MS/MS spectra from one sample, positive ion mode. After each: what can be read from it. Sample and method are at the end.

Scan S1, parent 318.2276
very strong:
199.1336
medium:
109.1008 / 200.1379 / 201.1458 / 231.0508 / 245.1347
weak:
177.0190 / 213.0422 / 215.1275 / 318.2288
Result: Candidate ion formulas, none certain: C16H32NO5+ 0.17; C20H32NS+ 0.08. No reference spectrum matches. Elutes at 4.0 min.

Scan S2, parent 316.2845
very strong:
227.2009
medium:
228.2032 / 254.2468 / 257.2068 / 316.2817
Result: Main product ions: 254.2468 C16H32NO+, 227.2009 C14H27O2+. Likely formula C18H38NO3 ([M]+, ion C18H38NO3+). Class: Organonitrogen compounds. Elutes at 7.0 min.
Chance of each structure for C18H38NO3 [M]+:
  CCCCCCCCCCCC(=O)OCC[N+](C)(C)CCO (in silico) (14%)
  other (86%)

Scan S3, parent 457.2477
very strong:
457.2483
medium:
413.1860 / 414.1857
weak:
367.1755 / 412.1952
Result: Ion formula probably C29H33N2O3+. A better scan would help confirm this. Elutes at 7.5 min.
Chance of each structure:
  CCN(CC)c1ccc2c(-c3ccccc3C(=O)OC)c3ccc(=[N+](CC)CC)cc-3oc2c1 as [M]+ (17%)
  CCN(CC)c1ccc2c(c1)Oc1cc(C)c(N(CC)CC)cc1C21OC(=O)c2ccccc21 as [M+H]+ (3%)
  other (80%)

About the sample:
Study organism: Homo sapiens
MS platform: maXis
Preparation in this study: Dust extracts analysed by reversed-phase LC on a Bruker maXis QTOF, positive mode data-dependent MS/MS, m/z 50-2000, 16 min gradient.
Material: child mattress dust
Health: no asthma
Title: Mattress Dust
Keywords: asthma
